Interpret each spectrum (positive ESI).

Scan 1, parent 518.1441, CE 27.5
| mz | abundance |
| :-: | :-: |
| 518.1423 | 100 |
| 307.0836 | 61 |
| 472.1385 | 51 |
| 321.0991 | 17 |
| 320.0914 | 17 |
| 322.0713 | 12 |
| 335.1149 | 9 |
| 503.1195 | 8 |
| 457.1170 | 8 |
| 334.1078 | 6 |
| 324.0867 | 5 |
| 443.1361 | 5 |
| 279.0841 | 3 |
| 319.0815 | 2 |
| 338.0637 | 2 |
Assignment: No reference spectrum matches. Candidate ion formulas, none certain: C20H28N3O11S+ 0.19. Mass differences fit CH2O2 to 472.1385.

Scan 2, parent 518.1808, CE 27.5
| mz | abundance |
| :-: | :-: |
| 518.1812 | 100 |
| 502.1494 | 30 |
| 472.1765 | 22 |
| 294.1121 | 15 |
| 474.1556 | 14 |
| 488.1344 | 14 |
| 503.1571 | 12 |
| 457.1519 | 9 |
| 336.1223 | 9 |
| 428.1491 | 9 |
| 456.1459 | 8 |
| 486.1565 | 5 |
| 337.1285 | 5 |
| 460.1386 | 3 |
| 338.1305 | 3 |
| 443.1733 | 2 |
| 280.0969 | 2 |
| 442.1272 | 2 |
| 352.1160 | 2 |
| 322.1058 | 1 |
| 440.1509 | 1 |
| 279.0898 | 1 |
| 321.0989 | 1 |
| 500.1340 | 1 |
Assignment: Ion C29H28NO8+, likely [M+H]+ of C29H27NO8; structure open. (p = 0.83).
Peak formulas, by exact mass: 280.0969 = C17H14NO3+ | 294.1121 = C18H16NO3+ | 336.1223 = C20H18NO4+ loss of C9H10O4 | 337.1285 = C17H21O7+ loss of C12H7NO | 428.1491 = C26H22NO5+ loss of C3H6O3 | 440.1509 = C27H22NO5+ loss of C2H6O3 | 442.1272 = C26H20NO6+ loss of C3H8O2 | 456.1459 = C27H22NO6+ loss of C2H6O2 | 457.1519 = C27H23NO6+• | 460.1386 = C26H22NO7+ loss of C3H6O | 472.1765 = C28H26NO6+ loss of CH2O2 | 474.1556 = C27H24NO7+ loss of C2H4O | 486.1565 = C28H24NO7+ loss of CH4O | 488.1344 = C27H22NO8+ loss of C2H6 | 502.1494 = C28H24NO8+ loss of CH4 | 503.1571 = C28H25NO8+• | 518.1812 = precursor

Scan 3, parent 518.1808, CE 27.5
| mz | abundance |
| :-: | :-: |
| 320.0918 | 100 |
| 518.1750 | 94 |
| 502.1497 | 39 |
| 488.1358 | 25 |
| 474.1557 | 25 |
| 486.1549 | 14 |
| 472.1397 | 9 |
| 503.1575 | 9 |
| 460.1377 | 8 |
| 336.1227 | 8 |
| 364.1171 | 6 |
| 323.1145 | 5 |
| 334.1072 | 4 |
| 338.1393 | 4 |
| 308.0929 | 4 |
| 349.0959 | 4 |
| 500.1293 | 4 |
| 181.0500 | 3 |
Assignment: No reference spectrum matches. Candidate ion formulas, none certain: C29H28NO8+ 0.75. Top candidate: [M+H]+ of C29H27NO8. Assuming C29H28NO8+: fragment formulas: 502.1497 C28H24NO8+, 488.1358 C27H22NO8+, 486.1549 C28H24NO7+, 474.1557 C27H24NO7+, 472.1397 C27H22NO7+, 460.1377 C26H22NO7+, 364.1171 C21H18NO5+, 338.1393 C20H20NO4+, 336.1227 C20H18NO4+, 334.1072 C20H16NO4+, 320.0918 C19H14NO4+. Mass differences fit CH4O to 486.1549.

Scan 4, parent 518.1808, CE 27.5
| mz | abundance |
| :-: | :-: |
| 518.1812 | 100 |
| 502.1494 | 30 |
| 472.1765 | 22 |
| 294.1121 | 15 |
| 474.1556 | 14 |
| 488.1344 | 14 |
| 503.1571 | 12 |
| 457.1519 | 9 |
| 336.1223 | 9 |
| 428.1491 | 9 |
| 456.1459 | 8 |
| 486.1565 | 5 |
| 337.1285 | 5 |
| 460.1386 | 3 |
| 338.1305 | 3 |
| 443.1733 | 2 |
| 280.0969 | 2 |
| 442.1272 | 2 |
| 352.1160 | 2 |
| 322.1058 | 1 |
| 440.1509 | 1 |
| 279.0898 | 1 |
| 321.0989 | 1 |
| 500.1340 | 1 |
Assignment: Ion C29H28NO8+, likely [M+H]+ of C29H27NO8; structure open. (p = 0.83).
Peak formulas, by exact mass: 280.0969 = C17H14NO3+ | 294.1121 = C18H16NO3+ | 336.1223 = C20H18NO4+ loss of C9H10O4 | 337.1285 = C17H21O7+ loss of C12H7NO | 428.1491 = C26H22NO5+ loss of C3H6O3 | 440.1509 = C27H22NO5+ loss of C2H6O3 | 442.1272 = C26H20NO6+ loss of C3H8O2 | 456.1459 = C27H22NO6+ loss of C2H6O2 | 457.1519 = C27H23NO6+• | 460.1386 = C26H22NO7+ loss of C3H6O | 472.1765 = C28H26NO6+ loss of CH2O2 | 474.1556 = C27H24NO7+ loss of C2H4O | 486.1565 = C28H24NO7+ loss of CH4O | 488.1344 = C27H22NO8+ loss of C2H6 | 502.1494 = C28H24NO8+ loss of CH4 | 503.1571 = C28H25NO8+• | 518.1812 = precursor

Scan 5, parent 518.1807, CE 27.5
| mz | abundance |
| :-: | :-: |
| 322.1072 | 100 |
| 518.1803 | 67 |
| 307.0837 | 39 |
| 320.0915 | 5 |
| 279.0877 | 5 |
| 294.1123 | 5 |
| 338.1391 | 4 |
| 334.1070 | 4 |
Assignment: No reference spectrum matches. Candidate ion formulas, none certain: C29H28NO8+ 0.82. Top candidate: [M+H]+ of C29H27NO8. Assuming C29H28NO8+: main product ions: 338.1391 C20H20NO4+, 322.1072 C19H16NO4+, 320.0915 C19H14NO4+, 294.1123 C18H16NO3+, 279.0877 C14H15O6+.

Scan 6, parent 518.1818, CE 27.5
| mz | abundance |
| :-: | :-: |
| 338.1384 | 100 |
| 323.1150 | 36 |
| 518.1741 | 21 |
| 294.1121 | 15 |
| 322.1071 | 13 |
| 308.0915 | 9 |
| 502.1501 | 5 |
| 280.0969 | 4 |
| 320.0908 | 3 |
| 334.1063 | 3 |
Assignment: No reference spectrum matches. Candidate ion formulas, none certain: C29H28NO8+ 0.75. Top candidate: [M+H]+ of C29H27NO8. Assuming C29H28NO8+: fragment formulas: 502.1501 C28H24NO8+, 338.1384 C20H20NO4+, 322.1071 C19H16NO4+, 308.0915 C18H14NO4+, 294.1121 C18H16NO3+, 280.0969 C17H14NO3+.

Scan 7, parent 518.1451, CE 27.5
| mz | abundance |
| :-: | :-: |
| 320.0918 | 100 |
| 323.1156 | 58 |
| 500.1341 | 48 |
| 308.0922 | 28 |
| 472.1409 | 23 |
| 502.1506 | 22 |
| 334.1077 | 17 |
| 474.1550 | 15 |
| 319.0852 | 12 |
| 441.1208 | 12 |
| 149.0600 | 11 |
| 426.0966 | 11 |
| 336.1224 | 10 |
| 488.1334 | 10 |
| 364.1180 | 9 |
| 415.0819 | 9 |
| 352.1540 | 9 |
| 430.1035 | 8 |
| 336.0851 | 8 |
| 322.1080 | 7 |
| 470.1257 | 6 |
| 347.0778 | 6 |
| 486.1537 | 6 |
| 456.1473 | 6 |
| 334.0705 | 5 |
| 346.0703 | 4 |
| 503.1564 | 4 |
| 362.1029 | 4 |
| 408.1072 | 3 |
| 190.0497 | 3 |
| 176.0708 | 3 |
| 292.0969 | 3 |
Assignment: Best ion formula, uncertain: C28H24NO9+. (p = 0.65).
Peak formulas, by exact mass: 149.0600 = C9H9O2+ | 308.0922 = C18H14NO4+ | 319.0852 = C19H13NO4+• | 320.0918 = C19H14NO4+ loss of C9H10O5 | 322.1080 = C19H16NO4+ loss of C9H8O5 | 323.1156 = C19H17NO4+• | 334.0705 = C19H12NO5+ loss of C9H12O4 | 334.1077 = C20H16NO4+ loss of C8H8O5 | 336.1224 = C20H18NO4+ loss of C8H6O5 | 347.0778 = C17H15O8+ loss of C11H9NO | 364.1180 = C21H18NO5+ loss of C7H6O4 | 415.0819 = C24H15O7+ loss of C4H9NO2 | 426.0966 = C25H16NO6+ loss of C3H8O3 | 441.1208 = C26H19NO6+• | 470.1257 = C27H20NO7+ loss of CH4O2 | 472.1409 = C27H22NO7+ loss of CH2O2 | 474.1550 = C27H24NO7+ loss of CO2 | 488.1334 = C27H22NO8+ loss of CH2O | 500.1341 = C28H22NO8+ loss of H2O

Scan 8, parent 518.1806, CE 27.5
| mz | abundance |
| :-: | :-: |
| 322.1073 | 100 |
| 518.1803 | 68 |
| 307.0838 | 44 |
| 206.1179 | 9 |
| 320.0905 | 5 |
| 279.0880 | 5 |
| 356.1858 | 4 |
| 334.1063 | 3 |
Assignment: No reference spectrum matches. Candidate ion formulas, none certain: C29H28NO8+ 0.83. Top candidate: [M+H]+ of C29H27NO8. Assuming C29H28NO8+: assigned ions: 322.1073 C19H16NO4+, 206.1179 C12H16NO2+.

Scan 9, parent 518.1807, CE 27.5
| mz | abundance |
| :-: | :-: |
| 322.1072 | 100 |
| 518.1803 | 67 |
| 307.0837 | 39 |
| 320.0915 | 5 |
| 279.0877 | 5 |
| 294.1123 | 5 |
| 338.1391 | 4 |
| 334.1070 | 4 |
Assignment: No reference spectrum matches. Candidate ion formulas, none certain: C29H28NO8+ 0.82. Top candidate: [M+H]+ of C29H27NO8. Assuming C29H28NO8+: fragment formulas: 338.1391 C20H20NO4+, 322.1072 C19H16NO4+, 320.0915 C19H14NO4+, 294.1123 C18H16NO3+, 279.0877 C14H15O6+.

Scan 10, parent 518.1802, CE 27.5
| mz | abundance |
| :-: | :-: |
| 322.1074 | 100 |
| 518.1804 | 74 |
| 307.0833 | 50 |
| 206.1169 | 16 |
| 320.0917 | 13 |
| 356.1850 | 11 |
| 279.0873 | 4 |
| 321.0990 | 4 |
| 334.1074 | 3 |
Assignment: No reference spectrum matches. Candidate ion formulas, none certain: C29H28NO8+ 0.62. Top candidate: [M+H]+ of C29H27NO8. Assuming C29H28NO8+: peaks explained: 322.1074 C19H16NO4+, 320.0917 C19H14NO4+, 206.1169 C12H16NO2+.

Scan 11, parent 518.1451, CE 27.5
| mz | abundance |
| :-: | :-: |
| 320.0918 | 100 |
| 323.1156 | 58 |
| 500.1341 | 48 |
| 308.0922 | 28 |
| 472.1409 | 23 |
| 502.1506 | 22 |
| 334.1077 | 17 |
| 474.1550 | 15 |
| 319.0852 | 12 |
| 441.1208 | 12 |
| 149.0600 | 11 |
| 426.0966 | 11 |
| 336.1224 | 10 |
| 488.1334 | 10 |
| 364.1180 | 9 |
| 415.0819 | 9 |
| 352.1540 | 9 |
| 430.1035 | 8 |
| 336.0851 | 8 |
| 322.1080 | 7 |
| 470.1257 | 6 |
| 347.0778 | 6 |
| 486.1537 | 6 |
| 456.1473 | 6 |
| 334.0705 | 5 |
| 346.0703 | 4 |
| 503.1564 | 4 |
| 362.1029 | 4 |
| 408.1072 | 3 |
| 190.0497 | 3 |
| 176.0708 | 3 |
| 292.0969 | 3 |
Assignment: Best ion formula, uncertain: C28H24NO9+. (p = 0.65).
Peak formulas, by exact mass: 149.0600 = C9H9O2+ | 308.0922 = C18H14NO4+ | 319.0852 = C19H13NO4+• | 320.0918 = C19H14NO4+ loss of C9H10O5 | 322.1080 = C19H16NO4+ loss of C9H8O5 | 323.1156 = C19H17NO4+• | 334.0705 = C19H12NO5+ loss of C9H12O4 | 334.1077 = C20H16NO4+ loss of C8H8O5 | 336.1224 = C20H18NO4+ loss of C8H6O5 | 347.0778 = C17H15O8+ loss of C11H9NO | 364.1180 = C21H18NO5+ loss of C7H6O4 | 415.0819 = C24H15O7+ loss of C4H9NO2 | 426.0966 = C25H16NO6+ loss of C3H8O3 | 441.1208 = C26H19NO6+• | 470.1257 = C27H20NO7+ loss of CH4O2 | 472.1409 = C27H22NO7+ loss of CH2O2 | 474.1550 = C27H24NO7+ loss of CO2 | 488.1334 = C27H22NO8+ loss of CH2O | 500.1341 = C28H22NO8+ loss of H2O

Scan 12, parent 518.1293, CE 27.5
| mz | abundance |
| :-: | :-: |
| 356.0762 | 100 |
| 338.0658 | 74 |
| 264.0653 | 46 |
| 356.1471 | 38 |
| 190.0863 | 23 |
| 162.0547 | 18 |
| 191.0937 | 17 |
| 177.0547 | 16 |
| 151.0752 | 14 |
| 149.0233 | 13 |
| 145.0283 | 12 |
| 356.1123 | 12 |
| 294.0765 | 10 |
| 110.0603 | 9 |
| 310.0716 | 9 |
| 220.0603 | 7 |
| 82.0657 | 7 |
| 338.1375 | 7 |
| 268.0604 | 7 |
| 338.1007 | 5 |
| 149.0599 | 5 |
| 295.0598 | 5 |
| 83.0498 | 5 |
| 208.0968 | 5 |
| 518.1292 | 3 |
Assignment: Best ion formula, uncertain: C24H24NO12+. (p = 0.89).
Peak formulas, by exact mass: 82.0657 = C5H8N+ | 83.0498 = C5H7O+ | 110.0603 = C6H8NO+ | 145.0283 = C9H5O2+ | 149.0233 = C8H5O3+ | 149.0599 = C9H9O2+ | 151.0752 = C9H11O2+ | 162.0547 = C9H8NO2+ | 177.0547 = C10H9O3+ | 190.0863 = C11H12NO2+ | 191.0937 = C11H13NO2+• | 208.0968 = C11H14NO3+ | 220.0603 = C11H10NO4+ | 264.0653 = C16H10NO3+ | 268.0604 = C15H10NO4+ | 294.0765 = C17H12NO4+ | 295.0598 = C17H11O5+ | 310.0716 = C17H12NO5+ | 338.0658 = C18H12NO6+ loss of C6H12O6 | 356.0762 = C18H14NO7+ loss of C6H10O5 | 356.1123 = C19H18NO6+ loss of C5H6O6 | 518.1292 = precursor

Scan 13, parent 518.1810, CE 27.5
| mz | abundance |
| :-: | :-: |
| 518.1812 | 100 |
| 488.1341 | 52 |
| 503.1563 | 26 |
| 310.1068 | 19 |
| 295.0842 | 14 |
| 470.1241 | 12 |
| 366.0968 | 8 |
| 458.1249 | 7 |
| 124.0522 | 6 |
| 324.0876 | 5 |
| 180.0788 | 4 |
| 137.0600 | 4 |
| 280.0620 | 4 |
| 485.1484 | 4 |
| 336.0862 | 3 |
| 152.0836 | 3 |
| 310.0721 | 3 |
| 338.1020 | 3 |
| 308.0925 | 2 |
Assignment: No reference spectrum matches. Candidate ion formulas, none certain: C29H28NO8+ 0.78. Top candidate: [M+H]+ of C29H27NO8. Assuming C29H28NO8+: fragments: 488.1341 C27H22NO8+, 470.1241 C27H20NO7+, 458.1249 C26H20NO7+, 366.0968 C20H16NO6+, 338.1020 C19H16NO5+, 336.0862 C19H14NO5+, 324.0876 C18H14NO5+, 310.1068 C18H16NO4+, 310.0721 C17H12NO5+, 137.0600 C8H9O2+.

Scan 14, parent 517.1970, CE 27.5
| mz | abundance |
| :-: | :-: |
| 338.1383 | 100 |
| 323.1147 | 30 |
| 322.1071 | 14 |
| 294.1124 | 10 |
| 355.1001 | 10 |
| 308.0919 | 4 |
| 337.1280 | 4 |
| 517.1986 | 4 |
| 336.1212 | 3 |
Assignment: Ion C29H29N2O7+, likely [M+H]+ of C29H28N2O7; structure open. (p = 0.72).
Peak formulas, by exact mass: 294.1124 = C18H16NO3+ | 308.0919 = C18H14NO4+ | 322.1071 = C19H16NO4+ loss of C10H13NO3 | 323.1147 = C19H17NO4+• | 338.1383 = C20H20NO4+ loss of C9H9NO3 | 517.1986 = precursor

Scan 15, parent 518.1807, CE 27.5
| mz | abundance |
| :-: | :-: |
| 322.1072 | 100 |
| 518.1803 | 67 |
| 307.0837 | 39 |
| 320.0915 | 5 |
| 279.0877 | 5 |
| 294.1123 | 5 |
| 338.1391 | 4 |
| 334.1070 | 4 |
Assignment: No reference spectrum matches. Candidate ion formulas, none certain: C29H28NO8+ 0.82. Top candidate: [M+H]+ of C29H27NO8. Assuming C29H28NO8+: main product ions: 338.1391 C20H20NO4+, 322.1072 C19H16NO4+, 320.0915 C19H14NO4+, 294.1123 C18H16NO3+, 279.0877 C14H15O6+.

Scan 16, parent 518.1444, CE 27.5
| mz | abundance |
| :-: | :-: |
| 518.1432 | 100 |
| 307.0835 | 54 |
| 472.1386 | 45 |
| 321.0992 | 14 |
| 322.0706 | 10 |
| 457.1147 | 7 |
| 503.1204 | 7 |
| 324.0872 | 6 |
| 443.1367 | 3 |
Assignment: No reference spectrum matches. Candidate ion formulas, none certain: C28H24NO9+ 0.88; C20H28N3O11S+ 0.08. Top candidate: [M+H]+ of C28H23NO9. Assuming C28H24NO9+: fragments: 472.1386 C27H22NO7+, 324.0872 C18H14NO5+, 322.0706 C18H12NO5+. Mass differences fit CH2O2 to 472.1386.

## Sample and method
Species named by the depositors: Coptis chinensis
Mass spectrometer: Q Exactive
Dataset: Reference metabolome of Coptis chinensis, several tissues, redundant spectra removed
